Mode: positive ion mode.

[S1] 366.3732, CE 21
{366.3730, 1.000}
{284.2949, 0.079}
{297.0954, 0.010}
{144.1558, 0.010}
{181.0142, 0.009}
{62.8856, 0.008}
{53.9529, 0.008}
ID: Ion formula probably C24H48NO+. Retention 27.5 min.
Ranked candidates for C24H47NO [M+H]+: N-cyclohexyloctadecanamide, CCCCCCCCCCCCCCCCCC(=O)NC1CCCCC1, p=0.12; not listed, p=0.88

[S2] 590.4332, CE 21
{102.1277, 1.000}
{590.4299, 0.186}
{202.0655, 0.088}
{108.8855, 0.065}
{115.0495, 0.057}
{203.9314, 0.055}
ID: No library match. Ranked ion formulas (unconfirmed): C35H61NO4P+ (64% of fragment height). Retention 27.5 min.

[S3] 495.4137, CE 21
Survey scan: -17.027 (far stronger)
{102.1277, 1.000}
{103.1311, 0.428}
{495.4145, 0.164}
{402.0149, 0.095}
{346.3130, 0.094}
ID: Ion formula probably C29H55N2O4+. Another ion of the same compound would help confirm this. Retention 27.5 min.

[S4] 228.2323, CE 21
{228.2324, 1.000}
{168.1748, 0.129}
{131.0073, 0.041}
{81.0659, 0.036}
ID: Ion C14H30NO+, likely [M+H]+ of C14H29NO; structure open. Retention 27.5 min.

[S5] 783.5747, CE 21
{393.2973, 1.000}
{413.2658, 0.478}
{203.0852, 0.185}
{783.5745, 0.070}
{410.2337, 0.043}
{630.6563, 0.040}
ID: Main product ions: 413.2658 C24H38NaO4+, 393.2973 C22H42NaO4+, 203.0852 C16H11+. Ion C46H80NaO8+, likely [M+Na]+ of C46H80O8; structure open. Retention 27.5 min.

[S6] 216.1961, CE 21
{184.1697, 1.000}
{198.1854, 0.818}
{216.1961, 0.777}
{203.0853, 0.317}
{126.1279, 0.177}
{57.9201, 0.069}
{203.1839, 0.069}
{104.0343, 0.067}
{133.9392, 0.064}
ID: Fragments: 198.1854 C12H24NO+, 184.1697 C11H22NO+, 126.1279 C8H16N+. Ion C12H26NO2+, likely [M+H]+ of C12H25NO2; structure open. Retention 27.5 min.

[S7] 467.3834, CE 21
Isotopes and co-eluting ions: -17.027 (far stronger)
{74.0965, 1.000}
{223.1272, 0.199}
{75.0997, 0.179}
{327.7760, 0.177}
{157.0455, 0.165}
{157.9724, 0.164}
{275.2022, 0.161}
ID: Ion formula probably C27H51N2O4+. Another ion of the same compound would help confirm this. Much of the strong signal is not assigned to this ion. Retention 27.5 min.

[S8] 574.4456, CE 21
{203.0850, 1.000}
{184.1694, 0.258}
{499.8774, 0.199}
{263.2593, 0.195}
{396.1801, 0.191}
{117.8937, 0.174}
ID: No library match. Ranked ion formulas (unconfirmed): C35H60NO5+ (46% of fragment height). Retention 27.5 min.

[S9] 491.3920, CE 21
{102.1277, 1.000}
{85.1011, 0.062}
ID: Ion formula probably C30H52NO4+. What was isolated is the M+1 isotope of that ion. Retention 27.4 min.

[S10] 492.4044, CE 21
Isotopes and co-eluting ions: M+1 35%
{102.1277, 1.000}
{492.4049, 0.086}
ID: Tentatively CCCCCCNC(=O)CCC(C)C1CCC2C3C(O)CC4CC(O)CCC4(C)C3CC(O)C12C (C30H53NO4, [M+H]+). Retention 27.5 min.
Ranked candidates for C30H53NO4 [M+H]+: CCCCCCNC(=O)CCC(C)C1CCC2C3C(O)CC4CC(O)CCC4(C)C3CC(O)C12C, p=0.51; CCCCCCNC(=O)CCC(C)C1CCC2C3C(O)C(O)C4CC(O)CCC4(C)C3CCC12C (in silico), p=0.04; not listed, p=0.45

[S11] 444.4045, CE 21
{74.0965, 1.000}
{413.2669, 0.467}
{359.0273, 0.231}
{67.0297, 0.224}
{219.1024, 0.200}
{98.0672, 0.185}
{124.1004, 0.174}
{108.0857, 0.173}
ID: Ion formula probably C26H54NO4+. This scan alone may not settle the call. Much of the strong signal is not assigned to this ion. Retention 27.4 min.

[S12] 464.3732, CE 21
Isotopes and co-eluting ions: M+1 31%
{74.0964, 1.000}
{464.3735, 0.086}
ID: Ion formula probably C28H50NO4+. Retention 27.5 min.

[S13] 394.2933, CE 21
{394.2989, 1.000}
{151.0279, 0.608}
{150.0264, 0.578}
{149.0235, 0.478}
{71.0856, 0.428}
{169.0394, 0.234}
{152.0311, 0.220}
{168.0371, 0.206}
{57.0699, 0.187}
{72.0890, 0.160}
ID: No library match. No formula scored well. Retention 27.4 min.

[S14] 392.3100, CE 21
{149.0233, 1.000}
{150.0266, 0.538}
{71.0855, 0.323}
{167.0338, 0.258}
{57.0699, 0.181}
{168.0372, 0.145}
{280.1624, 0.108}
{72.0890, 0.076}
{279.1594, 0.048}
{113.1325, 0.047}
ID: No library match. No formula scored well. Retention 27.5 min.

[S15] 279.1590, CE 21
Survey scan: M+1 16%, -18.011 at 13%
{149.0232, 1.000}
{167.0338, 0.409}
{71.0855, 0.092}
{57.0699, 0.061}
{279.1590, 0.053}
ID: Fragments: 167.0338 C8H7O4+, 149.0232 C8H5O3+, 71.0855 C5H11+. Tentatively MEHP, CCCCC(CC)COC(=O)c1ccccc1C(=O)O (C16H22O4, [M+H]+). Likely class: Benzene and substituted derivatives. Retention 27.5 min.
Ranked candidates for C16H22O4 [M+H]+: MEHP, CCCCC(CC)COC(=O)c1ccccc1C(=O)O, p=0.67; Octyl hydrogen phthalate, CCCCCCCCOC(=O)c1ccccc1C(=O)O, p=0.04; not listed, p=0.29

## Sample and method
Sample origin: Homo sapiens; human cytomegalovirus
MS platform: Thermo Orbitrap Exploris 240
Study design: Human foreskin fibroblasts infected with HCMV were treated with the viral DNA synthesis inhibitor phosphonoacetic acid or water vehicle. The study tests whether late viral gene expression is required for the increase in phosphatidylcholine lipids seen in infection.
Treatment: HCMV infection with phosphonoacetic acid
Method: positive mode, reversed phase C18
Time: 72 hours post infection
Material: cultured primary fibroblast cells
Dose: 100 ug/mL
Strain: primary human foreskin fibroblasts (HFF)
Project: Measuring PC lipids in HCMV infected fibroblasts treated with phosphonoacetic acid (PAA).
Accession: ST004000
